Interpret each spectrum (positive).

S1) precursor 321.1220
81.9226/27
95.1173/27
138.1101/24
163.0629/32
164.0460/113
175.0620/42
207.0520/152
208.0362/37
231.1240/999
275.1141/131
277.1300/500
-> No formula scored well. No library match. Eluted at 1476 s.

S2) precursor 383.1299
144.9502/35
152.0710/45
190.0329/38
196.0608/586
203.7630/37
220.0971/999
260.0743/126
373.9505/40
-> No formula scored well. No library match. Eluted at 1568 s.

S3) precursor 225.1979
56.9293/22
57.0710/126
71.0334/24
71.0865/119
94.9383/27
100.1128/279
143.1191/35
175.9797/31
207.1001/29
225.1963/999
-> Small ions: 100.1128 C6H14N+, 71.0865 C5H11+, 57.0710 C4H9+. No formula scored well. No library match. Eluted at 1519 s.

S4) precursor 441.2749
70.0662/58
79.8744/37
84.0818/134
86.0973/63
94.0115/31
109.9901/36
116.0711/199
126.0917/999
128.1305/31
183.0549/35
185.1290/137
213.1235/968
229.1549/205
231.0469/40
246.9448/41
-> Small ions: 116.0711 C5H10NO2+, 86.0973 C5H12N+, 84.0818 C5H10N+, 70.0662 C4H8N+. No formula scored well. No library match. Eluted at 1479 s.

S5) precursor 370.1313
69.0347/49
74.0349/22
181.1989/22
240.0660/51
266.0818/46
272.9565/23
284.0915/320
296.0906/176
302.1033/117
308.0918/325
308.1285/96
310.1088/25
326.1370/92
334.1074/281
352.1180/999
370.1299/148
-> No formula scored well. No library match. Eluted at 1565 s.

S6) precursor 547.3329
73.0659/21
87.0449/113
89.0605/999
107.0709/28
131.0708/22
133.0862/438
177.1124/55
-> Small ions: 89.0605 C4H9O2+, 87.0449 C4H7O2+. Commonly read as 89.0605 (polyethylene glycol unit), though other structures fit. No formula scored well. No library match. Eluted at 1548 s.

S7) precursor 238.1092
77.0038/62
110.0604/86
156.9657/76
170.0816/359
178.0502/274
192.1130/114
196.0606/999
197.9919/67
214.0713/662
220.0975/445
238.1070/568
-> No formula scored well. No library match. Eluted at 1522 s.

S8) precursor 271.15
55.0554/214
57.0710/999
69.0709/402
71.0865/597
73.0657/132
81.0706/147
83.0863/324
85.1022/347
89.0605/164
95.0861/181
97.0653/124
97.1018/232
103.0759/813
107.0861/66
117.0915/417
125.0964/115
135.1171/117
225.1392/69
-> Small ions: 97.1018 C7H13+, 89.0605 C4H9O2+, 85.1022 C6H13+, 83.0863 C6H11+, 71.0865 C5H11+, 69.0709 C5H9+, 57.0710 C4H9+, 55.0554 C4H7+. Commonly read as 89.0605 (polyethylene glycol unit), though other structures fit. No formula scored well. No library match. Eluted at 1496 s.

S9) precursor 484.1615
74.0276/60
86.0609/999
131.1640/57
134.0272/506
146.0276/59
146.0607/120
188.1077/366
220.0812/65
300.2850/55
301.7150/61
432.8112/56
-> Small ions: 86.0609 C4H8NO+. No formula scored well. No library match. Eluted at 1531 s.

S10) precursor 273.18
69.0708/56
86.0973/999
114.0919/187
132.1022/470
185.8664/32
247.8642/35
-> Small ions: 86.0973 C5H12N+, 69.0708 C5H9+. Commonly read as 86.0973 (leucine or isoleucine immonium), though other structures fit. No formula scored well. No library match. Eluted at 1516 s.

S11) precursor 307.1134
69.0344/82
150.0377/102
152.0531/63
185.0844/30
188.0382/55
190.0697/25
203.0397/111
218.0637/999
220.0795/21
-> No formula scored well. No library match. Eluted at 1522 s.

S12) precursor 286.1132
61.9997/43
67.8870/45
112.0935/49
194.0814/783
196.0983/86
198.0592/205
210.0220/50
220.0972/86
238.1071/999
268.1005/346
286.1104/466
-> No formula scored well. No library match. Eluted at 1481 s.

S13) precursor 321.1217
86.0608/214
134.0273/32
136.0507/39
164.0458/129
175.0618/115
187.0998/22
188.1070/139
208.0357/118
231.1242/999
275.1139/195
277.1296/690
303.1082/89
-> Small ions: 86.0608 C4H8NO+. No formula scored well. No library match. Eluted at 1515 s.

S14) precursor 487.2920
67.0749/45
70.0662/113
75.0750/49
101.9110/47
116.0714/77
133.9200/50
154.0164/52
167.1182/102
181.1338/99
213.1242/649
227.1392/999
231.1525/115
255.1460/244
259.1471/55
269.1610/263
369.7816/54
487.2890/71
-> Small ions: 116.0714 C5H10NO2+, 70.0662 C4H8N+. No formula scored well. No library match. Eluted at 1487 s.

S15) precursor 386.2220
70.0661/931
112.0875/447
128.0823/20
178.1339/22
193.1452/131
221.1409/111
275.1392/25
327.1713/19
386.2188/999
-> Small ions: 70.0661 C4H8N+. Commonly read as 70.0661 (proline immonium), though other structures fit. No formula scored well. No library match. Eluted at 1491 s.

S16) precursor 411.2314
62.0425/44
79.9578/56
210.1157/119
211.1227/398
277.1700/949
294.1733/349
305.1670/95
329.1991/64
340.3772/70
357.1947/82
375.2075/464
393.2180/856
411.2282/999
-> No formula scored well. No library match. Eluted at 1499 s.

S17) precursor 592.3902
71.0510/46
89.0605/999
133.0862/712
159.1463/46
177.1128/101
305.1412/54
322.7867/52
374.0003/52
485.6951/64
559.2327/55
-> Small ions: 89.0605 C4H9O2+. Commonly read as 89.0605 (polyethylene glycol unit), though other structures fit. No formula scored well. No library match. Eluted at 1547 s.

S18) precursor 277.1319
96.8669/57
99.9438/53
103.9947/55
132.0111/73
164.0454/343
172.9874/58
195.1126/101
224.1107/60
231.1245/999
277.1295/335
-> No formula scored well. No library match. Eluted at 1473 s.

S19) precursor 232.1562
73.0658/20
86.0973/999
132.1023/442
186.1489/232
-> Small ions: 86.0973 C5H12N+. Commonly read as 86.0973 (leucine or isoleucine immonium), though other structures fit. No formula scored well. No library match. Eluted at 1514 s.

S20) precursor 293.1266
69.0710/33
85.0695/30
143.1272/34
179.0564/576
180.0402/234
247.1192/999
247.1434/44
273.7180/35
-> No formula scored well. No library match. Eluted at 1528 s.

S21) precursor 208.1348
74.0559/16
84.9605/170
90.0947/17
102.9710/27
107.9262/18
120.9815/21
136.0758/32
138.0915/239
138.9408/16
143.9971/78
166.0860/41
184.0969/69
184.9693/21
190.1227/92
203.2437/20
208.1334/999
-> No formula scored well. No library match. Eluted at 1525 s.

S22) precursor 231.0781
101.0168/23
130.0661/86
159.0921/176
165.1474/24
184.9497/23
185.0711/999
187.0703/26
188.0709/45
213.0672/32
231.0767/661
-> No formula scored well. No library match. Eluted at 1539 s.

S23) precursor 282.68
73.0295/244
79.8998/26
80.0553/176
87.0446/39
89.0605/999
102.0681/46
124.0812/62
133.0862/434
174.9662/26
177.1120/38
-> Small ions: 73.0295 C3H5O2+. No formula scored well. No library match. Eluted at 1549 s.

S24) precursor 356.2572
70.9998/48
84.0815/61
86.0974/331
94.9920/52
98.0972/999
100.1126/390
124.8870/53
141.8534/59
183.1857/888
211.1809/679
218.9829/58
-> Small ions: 100.1126 C6H14N+, 98.0972 C6H12N+, 86.0974 C5H12N+, 84.0815 C5H10N+. Commonly read as 86.0974 (leucine or isoleucine immonium), though other structures fit. No formula scored well. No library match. Eluted at 1479 s.

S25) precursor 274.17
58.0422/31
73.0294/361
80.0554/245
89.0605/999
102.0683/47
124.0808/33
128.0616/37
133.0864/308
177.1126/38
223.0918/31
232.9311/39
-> Small ions: 73.0294 C3H5O2+. No formula scored well. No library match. Eluted at 1544 s.

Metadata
Sample origin: Streptomyces coelicolor
Acquired on: Diones UltiMate 3000
Preparation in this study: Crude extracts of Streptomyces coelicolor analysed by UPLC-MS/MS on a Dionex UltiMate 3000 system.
Dataset: Streptomyces data August 2019
